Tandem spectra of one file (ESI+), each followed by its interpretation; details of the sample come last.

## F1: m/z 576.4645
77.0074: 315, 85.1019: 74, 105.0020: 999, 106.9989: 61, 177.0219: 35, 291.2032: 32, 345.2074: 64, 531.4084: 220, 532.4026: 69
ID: Ion C32H66NO5S+, likely [M+NH4]+ of C32H62O5S; structure open. It comes off at 300 s.
Peak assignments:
532.4026 = C29H58NO5S+ (C3H8 lost)
531.4084 = C30H59O5S+ (C2H7N lost)
106.9989 = C2H3O5+
105.0020 = C3H5O2S+
85.1019 = C6H13+

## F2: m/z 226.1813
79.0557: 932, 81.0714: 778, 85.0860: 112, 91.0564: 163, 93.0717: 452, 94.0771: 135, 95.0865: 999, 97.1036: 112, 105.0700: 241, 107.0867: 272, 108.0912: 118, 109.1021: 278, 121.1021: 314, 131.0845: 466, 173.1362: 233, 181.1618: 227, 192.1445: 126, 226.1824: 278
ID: Tentative composition C13H24NO2+. It comes off at 362 s.
Peak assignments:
226.1824 = C13H24NO2+ (precursor)
131.0845 = C10H11+ (C3H13NO2 lost)
121.1021 = C9H13+
109.1021 = C8H13+
107.0867 = C8H11+
105.0700 = C8H9+
95.0865 = C7H11+
81.0714 = C6H9+
79.0557 = C6H7+

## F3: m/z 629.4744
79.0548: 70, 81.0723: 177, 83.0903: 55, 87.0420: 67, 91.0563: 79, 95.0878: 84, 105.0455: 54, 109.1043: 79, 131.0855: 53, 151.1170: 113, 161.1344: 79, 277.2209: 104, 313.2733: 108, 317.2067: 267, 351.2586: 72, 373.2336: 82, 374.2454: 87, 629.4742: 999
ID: Tentative composition C37H66NaO6+. This spectrum alone may not be enough to confirm it. It comes off at 309 s.

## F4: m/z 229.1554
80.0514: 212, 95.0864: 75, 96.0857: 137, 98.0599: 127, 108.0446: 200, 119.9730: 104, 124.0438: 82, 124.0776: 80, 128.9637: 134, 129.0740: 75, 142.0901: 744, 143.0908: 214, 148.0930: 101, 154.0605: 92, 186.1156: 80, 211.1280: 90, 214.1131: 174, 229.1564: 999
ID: Tentative composition C11H21N2O3+. This spectrum alone may not be enough to confirm it. Much of the strong signal is not assigned to this ion. It comes off at 361 s.

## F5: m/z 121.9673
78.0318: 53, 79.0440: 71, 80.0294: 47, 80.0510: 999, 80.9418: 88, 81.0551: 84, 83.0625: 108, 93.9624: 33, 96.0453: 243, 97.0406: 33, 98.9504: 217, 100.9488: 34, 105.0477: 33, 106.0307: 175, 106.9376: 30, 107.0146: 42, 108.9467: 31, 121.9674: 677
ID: Likely inorganic or metal-containing ion. This scan alone may not settle the call. It comes off at 312 s.

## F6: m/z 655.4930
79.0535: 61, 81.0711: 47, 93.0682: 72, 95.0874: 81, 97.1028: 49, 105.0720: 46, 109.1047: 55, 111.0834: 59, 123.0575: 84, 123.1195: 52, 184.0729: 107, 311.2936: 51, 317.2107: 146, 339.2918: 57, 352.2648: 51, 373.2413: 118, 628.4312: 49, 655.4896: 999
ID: Low-mass fragments fit 97.1028 C7H13+, 81.0711 C6H9+. It comes off at 311 s.

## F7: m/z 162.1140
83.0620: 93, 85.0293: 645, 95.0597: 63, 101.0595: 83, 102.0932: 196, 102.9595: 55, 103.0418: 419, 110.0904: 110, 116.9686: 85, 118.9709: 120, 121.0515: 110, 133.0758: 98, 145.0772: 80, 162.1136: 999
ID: Mass differences fit C2H4O2 to 102.0932. Low-mass fragments fit 83.0620 C4H7N2+. It comes off at 358 s.

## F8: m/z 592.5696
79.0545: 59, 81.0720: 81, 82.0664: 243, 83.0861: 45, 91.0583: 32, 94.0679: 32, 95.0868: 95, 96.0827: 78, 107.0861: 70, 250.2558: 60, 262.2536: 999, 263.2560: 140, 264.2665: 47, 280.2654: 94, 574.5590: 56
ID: Tentatively the lipid Cer 38:2;O2 (C38H73NO3, [M+H]+). It comes off at 338 s.
Peak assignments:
574.5590 = C38H72NO2+ (H2O lost)
280.2654 = C18H34NO+
264.2665 = C18H34N+
262.2536 = C18H32N+
250.2558 = C17H32N+
107.0861 = C8H11+
95.0868 = C7H11+
83.0861 = C6H11+
82.0664 = C5H8N+
79.0545 = C6H7+

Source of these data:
Species: Mus musculus
Acquired on: maXis
Sample metadata: health: chronic Trypanosoma cruzi infection (Chagas disease); material: heart tissue
Data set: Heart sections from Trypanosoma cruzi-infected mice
